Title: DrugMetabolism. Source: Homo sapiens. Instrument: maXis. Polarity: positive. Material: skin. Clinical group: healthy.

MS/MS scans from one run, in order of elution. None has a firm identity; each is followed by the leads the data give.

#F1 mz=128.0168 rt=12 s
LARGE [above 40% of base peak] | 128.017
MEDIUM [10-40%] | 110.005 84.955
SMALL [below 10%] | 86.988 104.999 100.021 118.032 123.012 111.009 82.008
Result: Likely formula C5H5NOS ([M+H]+, ion C5H6NOS+).

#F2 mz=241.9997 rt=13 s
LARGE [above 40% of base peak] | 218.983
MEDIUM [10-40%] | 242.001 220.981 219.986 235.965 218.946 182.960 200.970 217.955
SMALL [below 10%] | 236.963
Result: Reads as inorganic or metal-containing ion. Confidence 0.80.

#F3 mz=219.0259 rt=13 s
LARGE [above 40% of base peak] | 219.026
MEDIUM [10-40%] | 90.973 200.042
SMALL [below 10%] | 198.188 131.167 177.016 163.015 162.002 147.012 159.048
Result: Reads as inorganic or metal-containing ion. This scan alone may not settle the call. Confidence 0.78.

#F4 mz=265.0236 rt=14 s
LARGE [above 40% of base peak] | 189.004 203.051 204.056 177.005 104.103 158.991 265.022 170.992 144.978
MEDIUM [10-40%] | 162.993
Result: No annotation.

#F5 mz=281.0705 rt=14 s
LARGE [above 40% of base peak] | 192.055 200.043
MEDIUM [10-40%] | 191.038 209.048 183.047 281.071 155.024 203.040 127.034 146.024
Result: Likely calcium adduct ion: CaC12H17O5+. Confidence 0.55.

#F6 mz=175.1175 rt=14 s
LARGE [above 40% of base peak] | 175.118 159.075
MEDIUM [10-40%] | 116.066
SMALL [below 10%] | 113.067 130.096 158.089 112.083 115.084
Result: Composition C6H15N4O2+; not identified further.

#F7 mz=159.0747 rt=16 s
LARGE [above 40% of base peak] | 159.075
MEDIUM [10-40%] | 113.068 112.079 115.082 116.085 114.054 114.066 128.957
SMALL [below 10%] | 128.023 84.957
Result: Mass differences fit CH3NO to 114.054, CH2O2 to 113.068.

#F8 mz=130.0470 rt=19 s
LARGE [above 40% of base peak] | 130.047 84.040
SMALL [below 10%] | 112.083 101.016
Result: Composition C3H9NNaO3+; not identified further. This scan alone may not settle the call. Confidence 0.94.
Peak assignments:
- m/z 130.047 precursor
- m/z 84.040 C2H7NNaO+ (loss of CH2O2)

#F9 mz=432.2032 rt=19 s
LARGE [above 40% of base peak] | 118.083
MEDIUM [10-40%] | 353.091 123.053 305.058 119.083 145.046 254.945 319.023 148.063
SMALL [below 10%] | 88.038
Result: Ion formula probably C23H30NO7+. This scan alone may not settle the call.

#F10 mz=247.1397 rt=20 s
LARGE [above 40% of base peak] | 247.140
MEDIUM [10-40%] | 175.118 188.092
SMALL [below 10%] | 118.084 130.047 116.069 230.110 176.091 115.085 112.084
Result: Likely formula C9H18N4O4 ([M+H]+, ion C9H19N4O4+). Class: Carboxylic acids and derivatives. This scan alone may not settle the call. Confidence 0.77.
Peak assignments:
- m/z 247.140 precursor
- m/z 188.092 C8H14NO4+ (loss of CH5N3)
- m/z 176.091 C7H14NO4+ (loss of C2H5N3)
- m/z 175.118 C6H15N4O2+ (loss of C3H4O2)
- m/z 116.069 C5H10NO2+
- m/z 115.085 C5H11N2O+
Structure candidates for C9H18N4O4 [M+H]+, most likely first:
- 0.15 CC(O)C(=O)NC(CCCNC(=N)N)C(=O)O (in silico)
- 0.85 not listed

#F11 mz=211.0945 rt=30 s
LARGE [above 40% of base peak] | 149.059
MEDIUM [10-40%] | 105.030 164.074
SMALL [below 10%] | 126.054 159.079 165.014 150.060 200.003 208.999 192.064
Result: [M+H]+ of C11H14O4, probably 2-(2-Hydroxyethoxy)ethyl benzoate, O=C(OCCOCCO)c1ccccc1. Class: Benzene and substituted derivatives. This scan alone may not settle the call. Confidence 0.77.
Peak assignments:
- m/z 149.059 C9H9O2+ (*CCOC(=O)c1ccccc1)
Structure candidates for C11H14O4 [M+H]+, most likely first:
- 0.77 2-(2-Hydroxyethoxy)ethyl benzoate, O=C(OCCOCCO)c1ccccc1
- 0.23 not listed

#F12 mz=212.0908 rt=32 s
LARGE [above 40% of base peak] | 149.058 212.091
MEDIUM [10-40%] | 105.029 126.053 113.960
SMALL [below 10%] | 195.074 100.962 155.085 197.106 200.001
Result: Ion formula probably C10H14NO4+. Confidence 0.62.
Peak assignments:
- m/z 212.091 precursor
- m/z 149.058 C9H9O2+ (loss of CH5NO2)
- m/z 126.053 C6H8NO2+ (loss of C4H6O2)

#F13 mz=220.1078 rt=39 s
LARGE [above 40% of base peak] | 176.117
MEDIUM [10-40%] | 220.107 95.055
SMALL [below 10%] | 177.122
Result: Ion formula probably C11H14N3O2+. The call may need more than this one scan. Confidence 0.62.
Peak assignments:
- m/z 220.107 precursor
- m/z 176.117 C10H14N3+ (loss of CO2)

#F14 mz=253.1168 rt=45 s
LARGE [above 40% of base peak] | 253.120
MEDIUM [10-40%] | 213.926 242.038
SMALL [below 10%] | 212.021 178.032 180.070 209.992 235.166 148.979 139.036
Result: Ion formula probably C12H17N2O4+. This scan alone may not settle the call.

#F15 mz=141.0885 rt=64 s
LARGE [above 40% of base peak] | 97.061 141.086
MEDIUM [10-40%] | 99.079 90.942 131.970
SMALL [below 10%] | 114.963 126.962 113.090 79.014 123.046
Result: Ion formula probably C6H14NaO2+. Confidence 0.59.
Peak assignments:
- m/z 141.086 precursor
- m/z 99.079 C6H11O+ (loss of H3NaO)
- m/z 97.061 C4H10NaO+ (loss of C2H4O)
Structure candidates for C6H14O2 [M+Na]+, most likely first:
- 0.28 2-Butoxyethanol, CCCCOCCO
- 0.72 not listed

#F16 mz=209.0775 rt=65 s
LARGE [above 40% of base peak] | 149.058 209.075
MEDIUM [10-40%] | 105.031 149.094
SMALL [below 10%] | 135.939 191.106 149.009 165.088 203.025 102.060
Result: Ion formula probably C9H14NaO4+. This scan alone may not settle the call. Confidence 0.82.
Peak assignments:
- m/z 209.075 precursor
- m/z 165.088 C8H14NaO2+ (loss of CO2)
- m/z 105.031 C5H6NaO+

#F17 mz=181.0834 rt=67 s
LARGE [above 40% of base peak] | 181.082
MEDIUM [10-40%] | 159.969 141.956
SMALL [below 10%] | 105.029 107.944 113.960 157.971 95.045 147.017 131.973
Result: Composition C8H14NaO3+; not identified further. This ion alone may not settle the call.

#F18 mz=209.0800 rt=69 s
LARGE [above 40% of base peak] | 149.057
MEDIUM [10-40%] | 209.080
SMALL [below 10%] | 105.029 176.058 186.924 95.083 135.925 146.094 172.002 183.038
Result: Ion formula probably C9H14NaO4+. This scan alone may not settle the call. Confidence 0.77.
Peak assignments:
- m/z 209.080 precursor
- m/z 149.057 C7H10NaO2+ (loss of C2H4O2)
- m/z 105.029 C5H6NaO+

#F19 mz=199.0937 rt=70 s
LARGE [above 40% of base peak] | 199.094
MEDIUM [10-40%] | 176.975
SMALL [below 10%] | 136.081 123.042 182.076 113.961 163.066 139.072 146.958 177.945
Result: Ion formula probably C8H16NaO4+. This ion alone may not settle the call.

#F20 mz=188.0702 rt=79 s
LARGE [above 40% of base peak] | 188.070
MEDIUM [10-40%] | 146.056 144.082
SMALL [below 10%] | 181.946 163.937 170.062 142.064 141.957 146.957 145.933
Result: Ion formula probably C11H10NO2+.

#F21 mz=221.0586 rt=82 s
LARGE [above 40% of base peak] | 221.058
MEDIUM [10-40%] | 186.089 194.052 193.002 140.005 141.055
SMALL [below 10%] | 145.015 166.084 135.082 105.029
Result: Composition C10H10ClN4+; not identified further. This scan alone may not settle the call.

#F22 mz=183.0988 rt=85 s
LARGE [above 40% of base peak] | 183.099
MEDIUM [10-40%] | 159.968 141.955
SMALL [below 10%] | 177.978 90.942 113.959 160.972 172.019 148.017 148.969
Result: Reads as inorganic or metal-containing ion. This scan alone may not settle the call. Confidence 0.78.

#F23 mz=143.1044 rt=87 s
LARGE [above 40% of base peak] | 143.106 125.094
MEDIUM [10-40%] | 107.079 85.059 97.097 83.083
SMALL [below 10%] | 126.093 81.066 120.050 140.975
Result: Mass differences fit H2O to 125.094, C2H4O2 to 83.083.

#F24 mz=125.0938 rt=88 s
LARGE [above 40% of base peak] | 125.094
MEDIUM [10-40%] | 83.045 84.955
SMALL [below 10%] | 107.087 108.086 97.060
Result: Ion formula probably C6H14NaO+. This scan alone may not settle the call.

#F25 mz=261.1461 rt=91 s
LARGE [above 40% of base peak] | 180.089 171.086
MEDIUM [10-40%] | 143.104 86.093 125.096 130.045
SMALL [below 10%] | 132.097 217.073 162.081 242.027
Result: Tentatively gamma-Glutamylleucine, CC(C)CC(NC(=O)CCC(N)C(=O)O)C(=O)O or a related isomer (C11H20N2O5, [M+H]+). Class: Carboxylic acids and derivatives. Confidence 0.55.
Peak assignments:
- m/z 143.104 C8H15O2+
- m/z 125.096 C8H13O+
Structure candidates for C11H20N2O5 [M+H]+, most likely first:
- 0.14 gamma-Glutamylleucine, CC(C)CC(NC(=O)CCC(N)C(=O)O)C(=O)O
- 0.10 gamma-Glu-Ile, CCC(C)C(NC(=O)CCC(N)C(=O)O)C(=O)O
- 0.05 2-[[(4S)-4-amino-4-carboxybutanoyl]amino]hexanoic acid, CCCCC(NC(=O)CCC(N)C(=O)O)C(=O)O
- 0.71 not listed

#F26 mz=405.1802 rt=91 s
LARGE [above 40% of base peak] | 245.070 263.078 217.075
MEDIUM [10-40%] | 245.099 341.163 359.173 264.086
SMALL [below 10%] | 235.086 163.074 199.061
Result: Ion formula probably C24H25N2O4+. This scan alone may not settle the call. Confidence 0.73.
Peak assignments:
- m/z 359.173 C23H23N2O2+ (loss of CH2O2)
- m/z 341.163 C23H21N2O+ (loss of CH2O2 + H2O)
- m/z 263.078 C16H11N2O2+
- m/z 245.070 C16H9N2O+
- m/z 235.086 C15H11N2O+
- m/z 217.075 C15H9N2+
- m/z 163.074 C10H11O2+

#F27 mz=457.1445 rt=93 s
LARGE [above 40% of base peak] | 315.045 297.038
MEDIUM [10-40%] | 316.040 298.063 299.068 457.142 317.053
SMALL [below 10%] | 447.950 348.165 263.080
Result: Unassigned.

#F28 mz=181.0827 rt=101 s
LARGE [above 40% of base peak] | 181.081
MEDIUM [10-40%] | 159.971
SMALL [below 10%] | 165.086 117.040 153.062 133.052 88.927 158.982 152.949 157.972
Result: Reads as inorganic or metal-containing ion. This scan alone may not settle the call. Confidence 0.75.

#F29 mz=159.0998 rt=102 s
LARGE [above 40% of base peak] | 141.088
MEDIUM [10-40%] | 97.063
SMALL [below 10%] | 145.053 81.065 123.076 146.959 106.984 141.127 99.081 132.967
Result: Ion formula probably C8H15O3+. This scan alone may not settle the call.

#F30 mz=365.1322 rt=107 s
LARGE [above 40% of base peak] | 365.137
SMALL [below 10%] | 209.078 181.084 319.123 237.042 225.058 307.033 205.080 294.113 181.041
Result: Ion formula probably C20H22NaO5+. This ion alone may not settle the call.

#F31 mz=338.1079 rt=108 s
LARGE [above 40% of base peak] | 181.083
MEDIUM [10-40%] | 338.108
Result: No confident match or formula.

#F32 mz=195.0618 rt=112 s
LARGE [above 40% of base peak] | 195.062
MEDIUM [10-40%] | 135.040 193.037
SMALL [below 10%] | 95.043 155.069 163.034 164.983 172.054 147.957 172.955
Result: Ion formula probably C8H12NaO4+. This scan alone may not settle the call.

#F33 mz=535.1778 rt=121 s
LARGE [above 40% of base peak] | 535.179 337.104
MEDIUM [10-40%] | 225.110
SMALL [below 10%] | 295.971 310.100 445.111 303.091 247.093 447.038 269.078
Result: Ion formula probably C25H26F3N4O6+. This scan alone may not settle the call. Confidence 0.78.
Peak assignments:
- m/z 535.179 precursor
- m/z 445.111 C21H16F3N4O4+ (loss of C4H10O2)

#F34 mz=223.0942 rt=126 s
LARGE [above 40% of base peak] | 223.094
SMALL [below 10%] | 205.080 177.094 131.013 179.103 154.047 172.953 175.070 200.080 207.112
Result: Composition C10H16NaO4+; not identified further. This scan alone may not settle the call.
